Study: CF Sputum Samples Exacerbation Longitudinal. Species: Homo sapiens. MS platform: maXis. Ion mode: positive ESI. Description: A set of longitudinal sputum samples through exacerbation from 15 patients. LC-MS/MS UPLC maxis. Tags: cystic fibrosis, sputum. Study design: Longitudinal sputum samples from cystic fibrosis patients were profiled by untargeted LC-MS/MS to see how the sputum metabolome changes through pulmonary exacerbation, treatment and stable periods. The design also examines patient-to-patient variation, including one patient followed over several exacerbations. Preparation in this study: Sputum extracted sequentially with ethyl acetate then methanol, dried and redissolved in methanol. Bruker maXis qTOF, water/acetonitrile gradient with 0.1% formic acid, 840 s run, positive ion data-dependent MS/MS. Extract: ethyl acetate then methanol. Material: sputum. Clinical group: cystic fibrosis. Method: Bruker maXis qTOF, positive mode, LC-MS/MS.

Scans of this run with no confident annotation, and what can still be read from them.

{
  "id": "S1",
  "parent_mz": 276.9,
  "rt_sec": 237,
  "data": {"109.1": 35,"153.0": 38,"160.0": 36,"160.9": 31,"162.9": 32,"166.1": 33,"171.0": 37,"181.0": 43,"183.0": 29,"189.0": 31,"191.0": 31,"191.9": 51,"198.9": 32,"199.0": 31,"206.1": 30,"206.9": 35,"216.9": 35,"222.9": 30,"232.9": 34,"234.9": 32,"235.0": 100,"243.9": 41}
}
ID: Likely inorganic or metal-containing ion.

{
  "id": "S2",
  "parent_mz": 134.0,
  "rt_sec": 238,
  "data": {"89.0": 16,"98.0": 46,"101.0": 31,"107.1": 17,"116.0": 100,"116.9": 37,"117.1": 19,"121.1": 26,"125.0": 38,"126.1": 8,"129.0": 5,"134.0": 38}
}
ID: Likely inorganic or metal-containing ion.

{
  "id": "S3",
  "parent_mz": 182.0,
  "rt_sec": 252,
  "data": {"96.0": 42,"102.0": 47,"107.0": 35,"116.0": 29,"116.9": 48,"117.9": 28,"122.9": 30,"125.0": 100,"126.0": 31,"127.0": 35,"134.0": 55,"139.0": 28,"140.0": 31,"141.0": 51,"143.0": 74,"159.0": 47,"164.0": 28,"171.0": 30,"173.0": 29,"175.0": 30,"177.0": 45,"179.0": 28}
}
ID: Likely inorganic or metal-containing ion.

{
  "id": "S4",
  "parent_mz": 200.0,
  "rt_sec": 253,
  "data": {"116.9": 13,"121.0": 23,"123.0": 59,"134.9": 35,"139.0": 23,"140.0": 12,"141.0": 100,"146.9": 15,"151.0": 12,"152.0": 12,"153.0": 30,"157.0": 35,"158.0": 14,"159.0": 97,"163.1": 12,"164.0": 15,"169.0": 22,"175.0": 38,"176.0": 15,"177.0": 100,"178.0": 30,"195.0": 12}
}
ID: Likely inorganic or metal-containing ion.

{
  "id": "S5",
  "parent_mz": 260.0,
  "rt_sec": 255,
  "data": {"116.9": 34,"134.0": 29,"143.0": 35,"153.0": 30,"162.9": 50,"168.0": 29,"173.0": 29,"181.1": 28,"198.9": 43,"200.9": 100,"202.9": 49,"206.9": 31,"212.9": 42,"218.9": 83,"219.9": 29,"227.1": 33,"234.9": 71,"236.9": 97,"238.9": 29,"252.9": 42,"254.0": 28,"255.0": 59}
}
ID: Likely inorganic or metal-containing ion.

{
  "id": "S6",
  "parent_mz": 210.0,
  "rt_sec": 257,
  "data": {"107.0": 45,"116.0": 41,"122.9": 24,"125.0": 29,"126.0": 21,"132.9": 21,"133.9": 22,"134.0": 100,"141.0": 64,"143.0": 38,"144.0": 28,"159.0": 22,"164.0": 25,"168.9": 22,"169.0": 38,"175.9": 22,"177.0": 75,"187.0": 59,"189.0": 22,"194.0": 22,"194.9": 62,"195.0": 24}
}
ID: Likely inorganic or metal-containing ion.

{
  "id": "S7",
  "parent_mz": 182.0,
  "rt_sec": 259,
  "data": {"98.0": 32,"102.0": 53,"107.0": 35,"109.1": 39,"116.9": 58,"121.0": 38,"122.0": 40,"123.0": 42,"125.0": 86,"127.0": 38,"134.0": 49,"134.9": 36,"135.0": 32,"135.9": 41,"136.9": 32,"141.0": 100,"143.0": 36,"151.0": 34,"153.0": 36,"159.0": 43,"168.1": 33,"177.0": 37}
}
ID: Likely inorganic or metal-containing ion.

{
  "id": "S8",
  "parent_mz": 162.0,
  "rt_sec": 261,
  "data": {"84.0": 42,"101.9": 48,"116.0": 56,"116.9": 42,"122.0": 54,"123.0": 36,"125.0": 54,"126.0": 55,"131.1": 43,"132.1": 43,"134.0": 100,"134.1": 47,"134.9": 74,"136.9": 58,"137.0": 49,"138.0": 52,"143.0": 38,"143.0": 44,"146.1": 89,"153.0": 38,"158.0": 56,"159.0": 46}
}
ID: Likely inorganic or metal-containing ion. This scan alone may not settle the call.
